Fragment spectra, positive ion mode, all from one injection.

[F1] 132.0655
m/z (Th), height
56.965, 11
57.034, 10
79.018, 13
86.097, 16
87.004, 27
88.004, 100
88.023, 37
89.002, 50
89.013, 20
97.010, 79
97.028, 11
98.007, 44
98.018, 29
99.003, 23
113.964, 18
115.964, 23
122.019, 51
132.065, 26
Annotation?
Best ion formula, uncertain: C5H10NO3+. This spectrum alone may not be enough to confirm it. Some main peaks are unassigned, so the spectrum may be mixed. Elutes at 3.2 min.

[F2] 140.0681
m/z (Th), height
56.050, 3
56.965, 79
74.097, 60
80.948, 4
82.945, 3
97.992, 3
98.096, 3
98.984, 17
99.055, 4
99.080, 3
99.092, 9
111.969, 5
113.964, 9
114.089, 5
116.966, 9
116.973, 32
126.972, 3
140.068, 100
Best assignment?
No annotation. Elutes at 3.2 min.

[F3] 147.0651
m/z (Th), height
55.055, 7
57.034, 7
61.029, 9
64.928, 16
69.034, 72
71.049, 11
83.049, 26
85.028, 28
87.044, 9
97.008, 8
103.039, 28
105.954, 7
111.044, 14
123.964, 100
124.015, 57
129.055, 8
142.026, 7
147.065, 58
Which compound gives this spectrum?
Ion formula C6H11O4+; adduct and structure open. Estimated probability 1.00. Elutes at 3.2 min.
Annotated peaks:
  55.055 = C4H7+
  57.034 = C3H5O+
  61.029 = C2H5O2+
  69.034 = C4H5O+
  71.049 = C4H7O+
  83.049 = C5H7O+
  85.028 = C4H5O2+
  87.044 = C4H7O2+
  103.039 = C4H7O3+
  111.044 = C6H7O2+
  129.055 = C6H9O3+
  147.065 = precursor
Candidates, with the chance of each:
  Isosorbide, OC1COC2C(O)COC12 as [M+H]+, p=0.21
  1,5-anhydro-glucitol, OCC1OCC(O)C(O)C1O as [M+H-H2O]+, p=0.08
  Arabino-2-deoxyhexose, OCC1OC(O)CC(O)C1O as [M+H-H2O]+, p=0.07
  2-[(1R)-1,2-dihydroxyethyl]oxolane-3,4-diol, OCC(O)C1OCC(O)C1O as [M+H-H2O]+, p=0.05
  5-[(1R)-1,2-dihydroxyethyl]oxolane-2,4-diol, OCC(O)C1OC(O)CC1O as [M+H-H2O]+, p=0.03
  something else, p=0.56

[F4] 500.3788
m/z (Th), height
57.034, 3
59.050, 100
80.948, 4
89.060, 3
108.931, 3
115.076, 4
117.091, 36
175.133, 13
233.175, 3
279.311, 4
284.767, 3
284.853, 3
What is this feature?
[M+NH4]+ of C24H50O9, probably PPG (8), CC(O)COC(C)COC(C)COC(C)COC(C)COC(C)COC(C)COC(C)CO. Estimated probability 0.72. Elutes at 3.2 min.
Annotated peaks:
  59.050 = C3H7O+
  117.091 = C6H13O2+
  175.133 = C9H19O3+
Candidates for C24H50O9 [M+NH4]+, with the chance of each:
  PPG (8), CC(O)COC(C)COC(C)COC(C)COC(C)COC(C)COC(C)COC(C)CO, p=0.72
  CC(O)COC(C)COC(C)COC(C)COCC(C)OCC(C)OCC(C)OCC(C)O, p=0.06
  something else, p=0.22

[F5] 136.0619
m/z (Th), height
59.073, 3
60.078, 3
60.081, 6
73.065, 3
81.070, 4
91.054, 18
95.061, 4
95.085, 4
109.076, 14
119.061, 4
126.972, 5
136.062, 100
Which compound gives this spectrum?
Best ion formula, uncertain: C5H6N5+. Elutes at 3.2 min.

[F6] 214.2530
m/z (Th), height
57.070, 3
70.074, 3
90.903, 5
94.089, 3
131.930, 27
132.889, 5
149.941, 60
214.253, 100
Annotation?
Best ion formula, uncertain: C14H32N+. Elutes at 3.3 min.

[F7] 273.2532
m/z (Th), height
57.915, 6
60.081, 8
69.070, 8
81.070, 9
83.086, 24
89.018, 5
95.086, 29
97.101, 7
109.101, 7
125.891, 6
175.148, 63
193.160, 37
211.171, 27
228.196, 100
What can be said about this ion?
Ranked ion formulas (unconfirmed): C15H33N2O2+ (score 0.20, explains 57%). Mass differences fit C2H7N to 228.196. Small ions: 97.101 C7H13+, 83.086 C6H11+, 69.070 C5H9+, 60.081 C3H10N+. Elutes at 3.3 min.

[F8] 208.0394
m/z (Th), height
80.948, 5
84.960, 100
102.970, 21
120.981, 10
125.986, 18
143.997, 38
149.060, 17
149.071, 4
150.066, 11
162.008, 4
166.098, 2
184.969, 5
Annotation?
Probably not a sample metabolite as such: calcium adduct ion, CaC7H10N3O2+. Estimated probability 0.80. Elutes at 3.3 min.

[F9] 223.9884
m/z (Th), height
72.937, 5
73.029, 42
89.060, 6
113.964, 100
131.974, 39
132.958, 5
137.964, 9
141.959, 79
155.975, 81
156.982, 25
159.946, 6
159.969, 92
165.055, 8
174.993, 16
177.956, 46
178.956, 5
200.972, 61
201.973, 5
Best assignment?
Reads as inorganic or metal-containing ion. Estimated probability 0.80. Elutes at 3.3 min.

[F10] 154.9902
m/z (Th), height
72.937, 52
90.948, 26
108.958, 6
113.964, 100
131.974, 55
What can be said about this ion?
Reads as inorganic or metal-containing ion. Estimated probability 0.80. Elutes at 3.3 min.

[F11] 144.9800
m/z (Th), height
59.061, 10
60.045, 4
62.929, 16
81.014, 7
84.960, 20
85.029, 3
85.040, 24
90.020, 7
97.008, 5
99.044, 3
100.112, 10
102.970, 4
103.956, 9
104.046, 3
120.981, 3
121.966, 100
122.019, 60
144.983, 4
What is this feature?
Reads as inorganic or metal-containing ion. This scan alone may not settle the call. Estimated probability 0.78. Elutes at 3.4 min.

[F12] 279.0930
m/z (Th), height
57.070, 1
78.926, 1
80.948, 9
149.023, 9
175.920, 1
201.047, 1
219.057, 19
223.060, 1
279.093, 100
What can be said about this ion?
Ion formula C18H16OP+; adduct and structure open. Elutes at 3.4 min.

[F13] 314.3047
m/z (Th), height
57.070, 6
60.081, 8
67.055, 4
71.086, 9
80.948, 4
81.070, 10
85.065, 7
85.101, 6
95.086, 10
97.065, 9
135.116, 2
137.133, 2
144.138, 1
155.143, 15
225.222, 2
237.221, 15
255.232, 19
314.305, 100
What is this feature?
Best ion formula, uncertain: C19H40NO2+. Estimated probability 0.51. Elutes at 3.4 min.
Annotated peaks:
  57.070 = C4H9+
  60.081 = C3H10N+
  67.055 = C5H7+
  71.086 = C5H11+
  81.070 = C6H9+
  85.065 = C5H9O+
  85.101 = C6H13+
  95.086 = C7H11+
  97.065 = C6H9O+
  135.116 = C10H15+
  137.133 = C10H17+
  144.138 = C8H18NO+
  155.143 = C10H19O+
  225.222 = C15H29O+
  237.221 = C16H29O+
  255.232 = C16H31O2+
  314.305 = precursor

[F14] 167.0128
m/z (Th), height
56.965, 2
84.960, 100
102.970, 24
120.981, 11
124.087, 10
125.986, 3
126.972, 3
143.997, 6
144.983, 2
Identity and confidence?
Reads as inorganic or metal-containing ion. Estimated probability 0.80. Elutes at 3.4 min.

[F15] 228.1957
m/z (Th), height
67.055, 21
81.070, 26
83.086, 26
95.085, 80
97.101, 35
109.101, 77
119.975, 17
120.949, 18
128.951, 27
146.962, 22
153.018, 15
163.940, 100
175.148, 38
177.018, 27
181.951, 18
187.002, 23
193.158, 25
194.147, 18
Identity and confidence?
Ion formula C13H26NO2+; adduct and structure open. Elutes at 3.4 min.

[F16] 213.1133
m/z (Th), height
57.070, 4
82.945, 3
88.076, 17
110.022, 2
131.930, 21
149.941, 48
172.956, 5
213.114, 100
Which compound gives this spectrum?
Reads as inorganic or metal-containing ion. This scan alone may not settle the call. Estimated probability 0.78. Elutes at 3.4 min.

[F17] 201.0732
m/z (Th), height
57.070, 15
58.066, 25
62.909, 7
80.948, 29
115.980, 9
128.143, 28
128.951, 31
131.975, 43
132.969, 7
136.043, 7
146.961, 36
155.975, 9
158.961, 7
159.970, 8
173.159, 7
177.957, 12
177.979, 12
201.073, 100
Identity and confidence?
Reads as inorganic or metal-containing ion. This scan alone may not settle the call. Estimated probability 0.78. Elutes at 3.4 min.

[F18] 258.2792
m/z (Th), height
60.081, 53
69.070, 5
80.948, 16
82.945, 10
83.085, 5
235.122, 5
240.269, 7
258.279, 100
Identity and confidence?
Likely formula C16H36NO ([M]+, ion C16H36NO+). Estimated probability 0.84. Elutes at 3.5 min.
Annotated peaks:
  60.081 = C3H10N+
  69.070 = C5H9+
  83.085 = C6H11+
  240.269 = C16H34N+
  258.279 = precursor
Candidates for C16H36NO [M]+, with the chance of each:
  C[N+](C)(C)CCCCCCCCCCCCCO (in silico), p=0.06
  CCCCCCCCCCCC(O)C[N+](C)(C)C (in silico), p=0.04
  something else, p=0.90

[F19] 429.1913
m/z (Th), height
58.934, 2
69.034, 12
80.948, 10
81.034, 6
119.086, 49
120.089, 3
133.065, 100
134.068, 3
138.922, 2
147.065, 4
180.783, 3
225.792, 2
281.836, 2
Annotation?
Best ion formula, uncertain: C24H29O7+. Estimated probability 0.88. Elutes at 3.5 min.
Annotated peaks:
  69.034 = C4H5O+
  81.034 = C5H5O+
  119.086 = C9H11+
  133.065 = C9H9O+
  147.065 = C6H11O4+

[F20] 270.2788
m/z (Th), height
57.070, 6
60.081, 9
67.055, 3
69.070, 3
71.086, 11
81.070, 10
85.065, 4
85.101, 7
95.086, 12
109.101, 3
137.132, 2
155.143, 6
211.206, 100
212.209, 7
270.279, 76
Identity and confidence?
Tentatively trimethyl(5-oxotetradecyl)azanium, CCCCCCCCCC(=O)CCCC[N+](C)(C)C (C17H36NO, [M]+). Estimated probability 0.55. Elutes at 3.5 min.
Annotated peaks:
  57.070 = C4H9+
  60.081 = C3H10N+
  71.086 = C5H11+
  81.070 = C6H9+
  85.101 = C6H13+
  95.086 = C7H11+
  155.143 = C10H19O+
  211.206 = C14H27O+
  270.279 = precursor
Candidates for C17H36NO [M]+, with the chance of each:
  trimethyl(5-oxotetradecyl)azanium, CCCCCCCCCC(=O)CCCC[N+](C)(C)C, p=0.55
  something else, p=0.45

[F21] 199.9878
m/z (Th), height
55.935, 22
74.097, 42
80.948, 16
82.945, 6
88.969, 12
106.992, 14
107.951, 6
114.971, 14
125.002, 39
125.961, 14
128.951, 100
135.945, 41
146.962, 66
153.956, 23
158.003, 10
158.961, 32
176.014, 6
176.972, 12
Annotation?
Reads as inorganic or metal-containing ion. Estimated probability 0.80. Elutes at 3.5 min.

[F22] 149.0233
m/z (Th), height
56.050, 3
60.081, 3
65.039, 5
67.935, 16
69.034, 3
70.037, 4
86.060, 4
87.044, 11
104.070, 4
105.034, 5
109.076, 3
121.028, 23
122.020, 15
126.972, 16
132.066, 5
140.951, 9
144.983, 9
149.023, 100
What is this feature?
Ion formula C8H5O3+; adduct and structure open. Elutes at 3.5 min.

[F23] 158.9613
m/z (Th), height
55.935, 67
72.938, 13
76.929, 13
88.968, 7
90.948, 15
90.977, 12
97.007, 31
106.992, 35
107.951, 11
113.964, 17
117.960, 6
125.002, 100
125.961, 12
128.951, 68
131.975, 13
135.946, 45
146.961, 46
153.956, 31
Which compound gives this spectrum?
Reads as inorganic or metal-containing ion. Estimated probability 0.80. Elutes at 3.6 min.

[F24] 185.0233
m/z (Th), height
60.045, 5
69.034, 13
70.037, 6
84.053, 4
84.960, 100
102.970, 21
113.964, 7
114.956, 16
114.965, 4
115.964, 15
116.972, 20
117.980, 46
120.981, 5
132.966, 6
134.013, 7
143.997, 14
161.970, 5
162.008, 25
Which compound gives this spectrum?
Reads as inorganic or metal-containing ion. Estimated probability 0.80. Elutes at 3.6 min.

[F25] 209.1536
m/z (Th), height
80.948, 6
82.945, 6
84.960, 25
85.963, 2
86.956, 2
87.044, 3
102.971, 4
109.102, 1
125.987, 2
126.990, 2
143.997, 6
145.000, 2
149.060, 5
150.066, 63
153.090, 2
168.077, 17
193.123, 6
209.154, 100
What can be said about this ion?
Ion formula C13H21O2+; adduct and structure open. This scan alone may not settle the call. Elutes at 3.6 min.

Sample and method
Source given for the study: environmental samples
Acquired on: Q Exactive
Preparation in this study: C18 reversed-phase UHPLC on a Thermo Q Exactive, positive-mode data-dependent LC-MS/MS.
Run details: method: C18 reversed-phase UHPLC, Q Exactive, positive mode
Project: EMP 500 Metabolomics
Tags: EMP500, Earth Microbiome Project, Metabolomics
